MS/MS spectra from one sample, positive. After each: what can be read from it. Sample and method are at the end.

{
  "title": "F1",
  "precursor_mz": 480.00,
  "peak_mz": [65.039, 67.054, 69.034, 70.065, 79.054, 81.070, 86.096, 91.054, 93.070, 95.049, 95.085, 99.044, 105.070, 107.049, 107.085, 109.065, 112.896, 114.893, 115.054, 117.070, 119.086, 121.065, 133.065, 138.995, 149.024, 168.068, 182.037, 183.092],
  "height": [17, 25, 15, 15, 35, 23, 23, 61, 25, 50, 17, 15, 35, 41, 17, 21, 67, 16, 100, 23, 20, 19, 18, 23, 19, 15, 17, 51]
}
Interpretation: Reads as inorganic or metal-containing ion. A better scan would help confirm this. Confidence 0.78. RT 374 s.

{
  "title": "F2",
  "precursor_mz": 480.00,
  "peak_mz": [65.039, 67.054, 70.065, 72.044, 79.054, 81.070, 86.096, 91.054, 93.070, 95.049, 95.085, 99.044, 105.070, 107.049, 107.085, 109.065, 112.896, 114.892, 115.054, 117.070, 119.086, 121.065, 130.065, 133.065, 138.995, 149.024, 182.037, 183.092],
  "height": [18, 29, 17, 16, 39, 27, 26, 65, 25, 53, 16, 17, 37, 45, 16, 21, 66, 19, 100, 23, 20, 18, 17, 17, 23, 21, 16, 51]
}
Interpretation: Reads as inorganic or metal-containing ion. A better scan would help confirm this. Confidence 0.78. RT 374 s.

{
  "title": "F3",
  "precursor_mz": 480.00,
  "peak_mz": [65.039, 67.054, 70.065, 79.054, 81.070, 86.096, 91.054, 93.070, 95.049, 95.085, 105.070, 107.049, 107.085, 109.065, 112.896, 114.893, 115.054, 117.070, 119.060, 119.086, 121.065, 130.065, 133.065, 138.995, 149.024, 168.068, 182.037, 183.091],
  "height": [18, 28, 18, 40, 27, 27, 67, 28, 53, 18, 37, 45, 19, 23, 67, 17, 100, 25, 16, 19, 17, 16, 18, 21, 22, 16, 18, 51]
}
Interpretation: Reads as inorganic or metal-containing ion. A better scan would help confirm this. Confidence 0.78. RT 375 s.

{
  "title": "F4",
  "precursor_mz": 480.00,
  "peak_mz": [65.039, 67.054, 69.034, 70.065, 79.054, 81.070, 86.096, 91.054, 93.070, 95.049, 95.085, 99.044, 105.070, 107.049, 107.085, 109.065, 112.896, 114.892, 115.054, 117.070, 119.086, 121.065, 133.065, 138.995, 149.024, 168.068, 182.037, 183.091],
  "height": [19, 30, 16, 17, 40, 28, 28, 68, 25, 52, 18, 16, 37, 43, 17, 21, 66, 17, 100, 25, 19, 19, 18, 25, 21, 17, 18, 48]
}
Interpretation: Reads as inorganic or metal-containing ion. A better scan would help confirm this. Confidence 0.78. RT 375 s.

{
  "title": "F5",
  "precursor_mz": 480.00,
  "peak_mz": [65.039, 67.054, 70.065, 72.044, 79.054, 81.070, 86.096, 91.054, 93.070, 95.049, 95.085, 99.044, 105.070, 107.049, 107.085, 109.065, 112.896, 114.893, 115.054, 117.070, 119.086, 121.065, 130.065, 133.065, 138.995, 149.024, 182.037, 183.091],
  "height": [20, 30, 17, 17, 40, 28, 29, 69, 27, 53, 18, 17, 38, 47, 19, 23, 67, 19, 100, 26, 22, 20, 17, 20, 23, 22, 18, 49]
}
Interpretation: Reads as inorganic or metal-containing ion. A better scan would help confirm this. Confidence 0.78. RT 375 s.

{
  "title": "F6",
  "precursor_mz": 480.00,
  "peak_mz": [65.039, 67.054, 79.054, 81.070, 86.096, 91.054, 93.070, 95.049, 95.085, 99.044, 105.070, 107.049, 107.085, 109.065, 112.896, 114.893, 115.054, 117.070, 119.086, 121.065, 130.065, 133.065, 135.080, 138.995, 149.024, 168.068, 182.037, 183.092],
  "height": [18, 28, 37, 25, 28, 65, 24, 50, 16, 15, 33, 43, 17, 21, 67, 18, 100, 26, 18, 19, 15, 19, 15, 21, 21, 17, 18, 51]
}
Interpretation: Reads as inorganic or metal-containing ion. A better scan would help confirm this. Confidence 0.78. RT 376 s.

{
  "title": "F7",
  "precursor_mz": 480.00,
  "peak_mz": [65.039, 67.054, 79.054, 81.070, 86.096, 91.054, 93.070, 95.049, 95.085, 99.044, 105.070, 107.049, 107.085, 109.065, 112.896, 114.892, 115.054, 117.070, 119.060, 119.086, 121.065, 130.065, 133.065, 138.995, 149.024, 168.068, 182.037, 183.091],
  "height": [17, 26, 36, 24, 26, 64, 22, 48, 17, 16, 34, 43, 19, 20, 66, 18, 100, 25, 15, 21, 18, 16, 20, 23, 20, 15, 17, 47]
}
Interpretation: Reads as inorganic or metal-containing ion. A better scan would help confirm this. Confidence 0.78. RT 376 s.

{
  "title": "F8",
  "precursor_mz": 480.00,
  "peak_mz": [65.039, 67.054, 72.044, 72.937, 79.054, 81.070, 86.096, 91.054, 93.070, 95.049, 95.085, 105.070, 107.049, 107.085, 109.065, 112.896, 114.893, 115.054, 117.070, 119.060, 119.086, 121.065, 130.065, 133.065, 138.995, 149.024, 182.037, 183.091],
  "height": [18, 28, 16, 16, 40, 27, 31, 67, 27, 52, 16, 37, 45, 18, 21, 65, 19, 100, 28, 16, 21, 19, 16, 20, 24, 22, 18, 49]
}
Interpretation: Reads as inorganic or metal-containing ion. A better scan would help confirm this. Confidence 0.78. RT 376 s.

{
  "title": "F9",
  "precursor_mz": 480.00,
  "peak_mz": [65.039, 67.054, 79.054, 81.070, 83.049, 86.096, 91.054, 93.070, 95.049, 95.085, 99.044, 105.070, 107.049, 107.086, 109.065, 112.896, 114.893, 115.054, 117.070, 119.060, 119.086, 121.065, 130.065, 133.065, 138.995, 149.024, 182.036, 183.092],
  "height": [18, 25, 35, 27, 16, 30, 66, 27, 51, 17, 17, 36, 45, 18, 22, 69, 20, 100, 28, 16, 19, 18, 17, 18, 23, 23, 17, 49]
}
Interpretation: Reads as inorganic or metal-containing ion. A better scan would help confirm this. Confidence 0.78. RT 376 s.

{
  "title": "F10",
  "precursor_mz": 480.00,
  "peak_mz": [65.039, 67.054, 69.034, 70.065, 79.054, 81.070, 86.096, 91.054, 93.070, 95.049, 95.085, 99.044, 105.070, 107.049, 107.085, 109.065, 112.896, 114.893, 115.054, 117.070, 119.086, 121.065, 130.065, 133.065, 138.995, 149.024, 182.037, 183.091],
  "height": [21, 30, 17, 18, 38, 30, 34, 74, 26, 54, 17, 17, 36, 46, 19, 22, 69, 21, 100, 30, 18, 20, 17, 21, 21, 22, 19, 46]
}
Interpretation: Reads as inorganic or metal-containing ion. A better scan would help confirm this. Confidence 0.78. RT 377 s.

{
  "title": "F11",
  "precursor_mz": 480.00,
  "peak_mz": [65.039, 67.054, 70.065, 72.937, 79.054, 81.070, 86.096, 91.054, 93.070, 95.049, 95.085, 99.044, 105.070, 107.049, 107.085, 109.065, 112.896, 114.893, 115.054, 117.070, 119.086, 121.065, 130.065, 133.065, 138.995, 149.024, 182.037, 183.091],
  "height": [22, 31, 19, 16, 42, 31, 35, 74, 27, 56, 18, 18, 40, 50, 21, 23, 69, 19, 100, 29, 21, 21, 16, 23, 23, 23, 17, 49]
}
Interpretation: Reads as inorganic or metal-containing ion. A better scan would help confirm this. Confidence 0.78. RT 377 s.

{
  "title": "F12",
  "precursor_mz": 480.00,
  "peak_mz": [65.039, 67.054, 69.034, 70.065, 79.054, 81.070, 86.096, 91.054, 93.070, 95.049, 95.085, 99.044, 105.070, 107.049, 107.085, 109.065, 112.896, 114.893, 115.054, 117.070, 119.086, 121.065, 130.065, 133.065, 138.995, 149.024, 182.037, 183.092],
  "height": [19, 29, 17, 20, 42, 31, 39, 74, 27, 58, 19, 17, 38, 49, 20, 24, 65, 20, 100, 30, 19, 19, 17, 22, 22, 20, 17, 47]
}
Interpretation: Reads as inorganic or metal-containing ion. A better scan would help confirm this. Confidence 0.78. RT 377 s.

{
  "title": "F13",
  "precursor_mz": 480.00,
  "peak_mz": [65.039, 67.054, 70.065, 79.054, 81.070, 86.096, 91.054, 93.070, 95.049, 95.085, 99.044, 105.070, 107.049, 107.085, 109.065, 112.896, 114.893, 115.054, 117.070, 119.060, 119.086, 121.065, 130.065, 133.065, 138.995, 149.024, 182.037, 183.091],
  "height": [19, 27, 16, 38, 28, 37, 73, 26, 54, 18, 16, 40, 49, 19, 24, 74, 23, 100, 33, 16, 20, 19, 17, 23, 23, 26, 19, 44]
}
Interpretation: Reads as inorganic or metal-containing ion. A better scan would help confirm this. Confidence 0.78. RT 378 s.

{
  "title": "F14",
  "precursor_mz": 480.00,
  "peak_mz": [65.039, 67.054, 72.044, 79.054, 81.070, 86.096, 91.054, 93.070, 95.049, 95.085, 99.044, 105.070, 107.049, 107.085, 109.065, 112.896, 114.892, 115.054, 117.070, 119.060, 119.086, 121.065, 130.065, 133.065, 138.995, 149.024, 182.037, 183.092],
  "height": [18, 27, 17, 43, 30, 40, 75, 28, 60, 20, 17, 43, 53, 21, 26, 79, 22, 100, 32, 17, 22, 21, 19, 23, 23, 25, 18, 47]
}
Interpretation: Reads as inorganic or metal-containing ion. A better scan would help confirm this. Confidence 0.78. RT 378 s.

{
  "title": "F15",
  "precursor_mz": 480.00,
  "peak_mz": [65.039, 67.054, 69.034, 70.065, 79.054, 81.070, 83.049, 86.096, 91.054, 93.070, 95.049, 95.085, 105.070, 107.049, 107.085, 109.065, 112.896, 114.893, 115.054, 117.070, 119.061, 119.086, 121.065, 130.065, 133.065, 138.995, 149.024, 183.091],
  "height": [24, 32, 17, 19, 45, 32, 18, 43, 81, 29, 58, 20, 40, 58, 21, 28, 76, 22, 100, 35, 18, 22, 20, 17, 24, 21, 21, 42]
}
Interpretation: Reads as inorganic or metal-containing ion. A better scan would help confirm this. Confidence 0.78. RT 378 s.

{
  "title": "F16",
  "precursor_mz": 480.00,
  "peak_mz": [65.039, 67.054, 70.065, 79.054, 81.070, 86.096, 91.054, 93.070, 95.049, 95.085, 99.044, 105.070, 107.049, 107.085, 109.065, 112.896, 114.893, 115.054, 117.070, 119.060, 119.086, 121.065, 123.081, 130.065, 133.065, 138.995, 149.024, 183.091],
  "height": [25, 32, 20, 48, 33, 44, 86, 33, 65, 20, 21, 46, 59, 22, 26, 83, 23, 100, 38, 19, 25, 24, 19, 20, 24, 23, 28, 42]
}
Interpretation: Reads as inorganic or metal-containing ion. A better scan would help confirm this. Confidence 0.78. RT 378 s.

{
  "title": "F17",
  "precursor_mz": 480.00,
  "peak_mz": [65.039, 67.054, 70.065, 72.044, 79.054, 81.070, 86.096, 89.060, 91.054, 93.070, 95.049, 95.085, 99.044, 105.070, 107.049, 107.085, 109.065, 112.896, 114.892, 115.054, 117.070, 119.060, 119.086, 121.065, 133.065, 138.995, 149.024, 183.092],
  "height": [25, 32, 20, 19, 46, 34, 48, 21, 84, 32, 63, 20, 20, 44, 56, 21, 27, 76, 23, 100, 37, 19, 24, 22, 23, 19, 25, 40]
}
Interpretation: Reads as inorganic or metal-containing ion. A better scan would help confirm this. Confidence 0.78. RT 379 s.

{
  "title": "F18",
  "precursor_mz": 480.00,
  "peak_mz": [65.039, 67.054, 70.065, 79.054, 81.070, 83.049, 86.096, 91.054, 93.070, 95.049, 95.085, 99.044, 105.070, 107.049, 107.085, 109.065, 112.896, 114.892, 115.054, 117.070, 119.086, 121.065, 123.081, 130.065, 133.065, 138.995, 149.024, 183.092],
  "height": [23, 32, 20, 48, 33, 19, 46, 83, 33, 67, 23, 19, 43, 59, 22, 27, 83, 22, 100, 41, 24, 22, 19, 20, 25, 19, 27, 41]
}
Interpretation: Reads as inorganic or metal-containing ion. A better scan would help confirm this. Confidence 0.78. RT 379 s.

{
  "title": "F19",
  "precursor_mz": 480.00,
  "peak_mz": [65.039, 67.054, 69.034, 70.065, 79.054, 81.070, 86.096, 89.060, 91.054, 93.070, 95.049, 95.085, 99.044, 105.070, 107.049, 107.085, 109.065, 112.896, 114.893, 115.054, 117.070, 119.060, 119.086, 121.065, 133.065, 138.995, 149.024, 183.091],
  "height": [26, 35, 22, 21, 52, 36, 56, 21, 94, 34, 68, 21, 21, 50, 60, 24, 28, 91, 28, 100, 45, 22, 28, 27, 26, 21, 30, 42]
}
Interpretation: Reads as inorganic or metal-containing ion. A better scan would help confirm this. Confidence 0.78. RT 379 s.

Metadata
Organism listed for the study: Water
Study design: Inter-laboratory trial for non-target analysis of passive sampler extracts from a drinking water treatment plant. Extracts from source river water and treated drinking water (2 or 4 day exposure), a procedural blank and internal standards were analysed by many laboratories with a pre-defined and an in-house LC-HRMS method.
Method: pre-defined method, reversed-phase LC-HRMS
Material: river water passive sampler extract
